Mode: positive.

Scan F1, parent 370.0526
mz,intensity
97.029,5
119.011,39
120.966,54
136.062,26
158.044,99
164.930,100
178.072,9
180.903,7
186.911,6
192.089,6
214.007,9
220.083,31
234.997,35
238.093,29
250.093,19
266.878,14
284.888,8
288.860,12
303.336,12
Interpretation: The ion is C10H14N5NaO7P+. Observed at 60 s.

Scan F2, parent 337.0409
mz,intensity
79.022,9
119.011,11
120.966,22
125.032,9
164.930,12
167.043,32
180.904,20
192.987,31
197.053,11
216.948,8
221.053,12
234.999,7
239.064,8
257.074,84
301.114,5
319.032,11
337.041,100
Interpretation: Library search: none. Formula: undetermined. Mass differences fit H2O to 319.032, HPO3 to 257.074. Observed at 60 s.

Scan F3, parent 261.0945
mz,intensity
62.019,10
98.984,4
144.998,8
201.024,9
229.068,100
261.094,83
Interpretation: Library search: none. Formula candidates: C15H17O2S+ (49% of fragment height). Mass differences fit CH4O to 229.068. Observed at 61 s.

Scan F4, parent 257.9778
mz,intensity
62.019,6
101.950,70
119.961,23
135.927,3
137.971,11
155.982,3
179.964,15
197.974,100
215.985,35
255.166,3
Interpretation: Reads as inorganic or metal-containing ion. Estimated probability 0.80. Observed at 61 s.

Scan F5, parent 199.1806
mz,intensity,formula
55.055,3,
69.070,4,
70.066,7,C4H8N+
72.045,8,C3H6NO+
72.081,23,C4H10N+
74.097,100,C4H12N+
83.086,6,C6H11+
95.061,4,C5H7N2+
96.064,3,
100.076,32,C5H10NO+
128.107,4,
141.139,11,C8H17N2+
199.180,27,precursor
Interpretation: C11H23N2O+; most likely C11H22N2O as [M+H]+. No structure assigned. Class: Organic carbonic acids and derivatives. Estimated probability 0.90. Observed at 63 s.
Ranked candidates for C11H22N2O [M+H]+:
- 3-cyclohexyl-1,1-diethylurea, CCN(CC)C(=O)NC1CCCCC1 (23%)
- none of these (77%)

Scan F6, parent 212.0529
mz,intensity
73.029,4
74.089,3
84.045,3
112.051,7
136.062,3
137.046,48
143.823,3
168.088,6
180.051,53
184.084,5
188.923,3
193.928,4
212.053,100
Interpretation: The ion is C7H11NNaO5+. This ion alone may not settle the call. Observed at 71 s.

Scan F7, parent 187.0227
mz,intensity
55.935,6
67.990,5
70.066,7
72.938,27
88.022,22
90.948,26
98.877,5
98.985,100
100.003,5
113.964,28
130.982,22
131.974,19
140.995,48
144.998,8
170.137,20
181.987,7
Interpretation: The ion is C6H4N4NaO2+. This ion alone may not settle the call. Some main peaks are unassigned, so the spectrum may be mixed. Observed at 72 s.

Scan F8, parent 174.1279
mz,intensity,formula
57.071,8,C4H9+
60.045,2,
71.055,2,
72.937,3,
84.045,2,
85.029,7,
87.002,2,
89.964,7,
90.948,3,
114.056,3,
117.959,3,
118.065,9,C8H8N+
126.055,3,
128.071,3,
132.081,23,C9H10N+
135.969,3,
144.081,4,C10H10N+
145.089,5,C10H11N+•
158.096,3,C11H12N+
159.104,7,C11H13N+•
174.128,100,precursor
Interpretation: [M+H]+ of C12H15N; best candidate, uncertain: 2,2,4-Trimethyl-1,2-dihydroquinoline, CC1=CC(C)(C)Nc2ccccc21. Estimated probability 0.62. Observed at 74 s.
Ranked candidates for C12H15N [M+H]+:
- 2,2,4-Trimethyl-1,2-dihydroquinoline, CC1=CC(C)(C)Nc2ccccc21 (62%)
- 3-tert-butyl-1H-indole, CC(C)(C)c1c[nH]c2ccccc12 (6%)
- 2-tert-butyl-3H-indole, CC(C)(C)C1=Nc2ccccc2C1 (4%)
- none of these (28%)

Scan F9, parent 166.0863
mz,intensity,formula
103.055,5,C8H7+
116.966,5,
118.087,13,
120.081,100,C8H10N+
132.962,3,
139.982,5,
142.967,3,
166.087,3,precursor
Interpretation: [M+H]+ of C9H11NO2; best candidate, uncertain: Phenylalanine, NC(Cc1ccccc1)C(=O)O. Class: Carboxylic acids and derivatives. Estimated probability 0.55. Observed at 87 s.
Ranked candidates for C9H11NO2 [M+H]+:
- Phenylalanine, NC(Cc1ccccc1)C(=O)O (55%)
- none of these (45%)

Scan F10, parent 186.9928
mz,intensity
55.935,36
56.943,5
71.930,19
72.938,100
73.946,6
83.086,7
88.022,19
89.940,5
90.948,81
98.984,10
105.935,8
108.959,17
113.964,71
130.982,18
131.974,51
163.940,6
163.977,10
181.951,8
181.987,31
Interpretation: Reads as inorganic or metal-containing ion. Estimated probability 0.80. Observed at 190 s.

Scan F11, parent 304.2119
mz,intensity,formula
58.066,10,C3H8N+
72.081,12,C4H10N+
74.097,9,C4H12N+
80.880,5,
89.913,5,
100.112,23,C6H14N+
114.128,19,C7H16N+
156.175,73,C10H22N+
174.185,9,C10H24NO+
197.891,5,
221.742,5,
224.270,9,
261.271,5,
272.185,8,
304.212,100,precursor
Interpretation: Best ion formula, uncertain: C15H30NO5+. Estimated probability 0.77. Observed at 307 s.

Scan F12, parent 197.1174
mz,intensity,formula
59.946,3,
73.987,4,
76.091,4,
93.070,14,C7H9+
95.049,6,C6H7O+
105.034,4,C7H5O+
105.070,7,C8H9+
107.086,51,C8H11+
109.102,6,C8H13+
119.086,4,C9H11+
121.066,5,C8H9O+
133.101,47,C10H13+
135.117,52,C10H15+
137.096,5,C9H13O+
151.111,6,
161.096,35,C11H13O+
179.107,100,C11H15O2+
197.117,80,precursor
Interpretation: [M+H]+ of C11H16O3, probably Loliolide, CC1(C)CC(O)CC2(C)OC(=O)C=C12. Estimated probability 0.85. Observed at 343 s.
Ranked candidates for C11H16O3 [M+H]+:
- Loliolide, CC1(C)CC(O)CC2(C)OC(=O)C=C12 (85%)
- none of these (15%)

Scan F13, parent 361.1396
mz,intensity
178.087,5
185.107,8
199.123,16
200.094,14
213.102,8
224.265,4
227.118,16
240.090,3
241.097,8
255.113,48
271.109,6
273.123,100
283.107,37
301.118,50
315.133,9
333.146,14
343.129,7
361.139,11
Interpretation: C18H21N2O6+; most likely C18H20N2O6 as [M+H]+. No structure assigned. Observed at 385 s.

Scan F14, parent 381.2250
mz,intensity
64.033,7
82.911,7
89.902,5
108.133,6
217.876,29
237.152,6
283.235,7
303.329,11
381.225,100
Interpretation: Best ion formula, uncertain: C19H34NaO6+. This ion alone may not settle the call. Observed at 510 s.

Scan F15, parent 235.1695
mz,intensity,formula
57.071,26,C4H9+
76.100,6,
95.086,13,C7H11+
107.086,10,C8H11+
119.085,28,C9H11+
133.102,16,C10H13+
135.080,7,
147.117,7,C11H15+
150.897,6,
161.097,9,C11H13O+
173.133,8,C13H17+
175.148,6,C13H19+
179.107,22,C11H15O2+
217.158,31,
224.264,8,
235.169,100,precursor
Interpretation: C15H23O2+; most likely C15H22O2 as [M+H]+. No structure assigned. Estimated probability 0.89. Observed at 543 s.

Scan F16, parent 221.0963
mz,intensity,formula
73.047,25,
90.977,2,
91.058,36,
95.086,2,
105.034,9,C7H5O+
115.054,21,C9H7+
143.049,33,C10H7O+
178.078,4,
193.101,17,C15H13+
202.078,6,C16H10+•
203.086,47,C16H11+
203.107,1,
221.096,100,precursor
Interpretation: C16H13O+; most likely C16H12O as [M+H]+. No structure assigned. Estimated probability 0.85. Observed at 544 s.
Ranked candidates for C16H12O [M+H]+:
- 2,5-diphenylfuran, c1ccc(-c2ccc(-c3ccccc3)o2)cc1 (46%)
- none of these (54%)

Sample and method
Organism: Synechococcus sp. PCC 7502
MS platform: Q Exactive HF
Study design: A panel of cyanobacterial strains was grown and sampled as culture supernatant (solid-phase extracted) and as cell pellet extract for non-targeted LC-MS/MS metabolomics. The study supports a native metabolomics screen for chymotrypsin-binding protease inhibitors. Blanks, a medium control and a QC are included.
Preparation in this study: Supernatant SPE or methanol-water (4:1) cell pellet extraction; Kinetex C18 micro-flow column, positive ESI, data-dependent MS/MS on Q Exactive HF.
Sample metadata: material: cell pellet; extract: methanol-water (4:1); method: C18 reverse phase, positive ESI, Q Exactive HF
Study: Native metabolomics cyanobacteria protease screen
Tags: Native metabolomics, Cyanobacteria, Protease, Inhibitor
